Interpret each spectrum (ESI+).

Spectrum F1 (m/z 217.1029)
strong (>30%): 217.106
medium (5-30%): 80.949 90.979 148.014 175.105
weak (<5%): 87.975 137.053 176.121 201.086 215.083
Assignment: Likely inorganic or metal-containing ion. This scan alone may not settle the call. Elutes at 10.5 min.

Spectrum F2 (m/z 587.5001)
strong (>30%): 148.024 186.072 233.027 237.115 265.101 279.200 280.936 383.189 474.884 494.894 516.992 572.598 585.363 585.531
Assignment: Best ion formula, uncertain: C36H68NaO4+. Another ion of the same compound would help confirm this. Elutes at 10.5 min.

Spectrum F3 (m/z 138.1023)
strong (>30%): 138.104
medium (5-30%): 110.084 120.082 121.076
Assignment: Ion C7H12N3+, likely [M+H]+ of C7H11N3; structure open. Elutes at 10.5 min.
Possible structures for C7H11N3 [M+H]+ (probability): 0.04 3-(2-iminoethylidene)penta-1,4-diene-1,5-diamine, N=CC=C(C=CN)C=CN | 0.03 4-iminocyclohexene-1-carboximidamide, N=C1CC=C(C(=N)N)CC1 | 0.03 4,5,6,7-tetrahydro-1H-indazol-5-amine, NC1CCc2[nH]ncc2C1 | 0.90 not listed
Peak formulas, by exact mass: 121.076: C7H9N2+ (loss of NH3) | 138.104: precursor

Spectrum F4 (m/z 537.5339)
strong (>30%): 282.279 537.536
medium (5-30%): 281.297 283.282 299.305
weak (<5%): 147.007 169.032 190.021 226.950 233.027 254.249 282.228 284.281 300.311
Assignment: Tentatively N-[2-(hexadecanoylamino)ethyl]hexadecanamide, CCCCCCCCCCCCCCCC(=O)NCCNC(=O)CCCCCCCCCCCCCCC or a related isomer (C34H68N2O2, [M+H]+). Elutes at 10.4 min.
Possible structures for C34H68N2O2 [M+H]+ (probability): 0.65 N-[2-(hexadecanoylamino)ethyl]hexadecanamide, CCCCCCCCCCCCCCCC(=O)NCCNC(=O)CCCCCCCCCCCCCCC | 0.35 not listed
Peak formulas, by exact mass: 281.297: C18H37N2+ | 282.279: C18H36NO+ | 299.305: C18H39N2O+ | 537.536: precursor

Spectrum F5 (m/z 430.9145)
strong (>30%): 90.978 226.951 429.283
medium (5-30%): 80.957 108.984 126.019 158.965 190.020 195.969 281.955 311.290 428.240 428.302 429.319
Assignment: Likely inorganic or metal-containing ion. This scan alone may not settle the call. Elutes at 10.3 min.

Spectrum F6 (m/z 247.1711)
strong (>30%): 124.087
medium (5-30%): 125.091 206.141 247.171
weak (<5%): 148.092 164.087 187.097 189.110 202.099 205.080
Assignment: Possibly a dimer of the ion at 124.087. Ranked ion formulas (unconfirmed): C16H23O2+ (score 0.31, explains 42%). Elutes at 10.5 min.

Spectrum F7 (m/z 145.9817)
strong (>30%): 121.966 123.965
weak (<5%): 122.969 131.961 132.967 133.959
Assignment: Likely inorganic or metal-containing ion. Elutes at 10.3 min.

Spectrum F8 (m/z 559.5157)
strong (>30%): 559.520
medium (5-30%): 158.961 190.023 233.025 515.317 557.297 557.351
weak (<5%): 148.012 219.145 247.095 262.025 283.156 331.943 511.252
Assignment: Best ion formula, uncertain: C34H68N2NaO2+. Another ion of the same compound would help confirm this. Elutes at 10.3 min.

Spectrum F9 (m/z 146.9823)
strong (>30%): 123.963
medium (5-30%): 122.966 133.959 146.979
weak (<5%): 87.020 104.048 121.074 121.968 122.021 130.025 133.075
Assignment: Likely inorganic or metal-containing ion. Elutes at 10.4 min.

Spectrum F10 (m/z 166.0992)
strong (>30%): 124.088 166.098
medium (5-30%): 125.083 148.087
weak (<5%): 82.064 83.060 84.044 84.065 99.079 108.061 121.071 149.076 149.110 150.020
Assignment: Ion C8H12N3O+, likely [M+H]+ of C8H11N3O; structure open. Elutes at 10.2 min.
Possible structures for C8H11N3O [M+H]+ (probability): 0.06 N-(2,4-diaminophenyl)acetamide, CC(=O)Nc1ccc(N)cc1N | 0.05 CC(=O)Nc1ccc(C)c(N)n1 (in silico) | 0.04 CC(=O)Nc1nc(N)ccc1C (in silico) | 0.04 CC(=O)Nc1cc(C)cc(N)n1 (in silico) | 0.81 not listed
Peak formulas, by exact mass: 124.088: C6H10N3+ (loss of C2H2O) | 148.087: C8H10N3+ (loss of H2O) | 166.098: precursor

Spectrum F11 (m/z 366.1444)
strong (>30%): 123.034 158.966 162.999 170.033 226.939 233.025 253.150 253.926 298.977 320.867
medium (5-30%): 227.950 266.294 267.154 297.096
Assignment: Unassigned. Elutes at 10.5 min.

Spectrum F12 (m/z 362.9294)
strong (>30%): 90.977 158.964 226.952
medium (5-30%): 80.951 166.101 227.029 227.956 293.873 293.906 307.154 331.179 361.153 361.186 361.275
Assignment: Likely inorganic or metal-containing ion. Elutes at 10.3 min.

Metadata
Mass spectrometer: impact
This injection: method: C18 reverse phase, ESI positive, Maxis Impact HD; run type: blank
Dataset: Malawi Legume Study
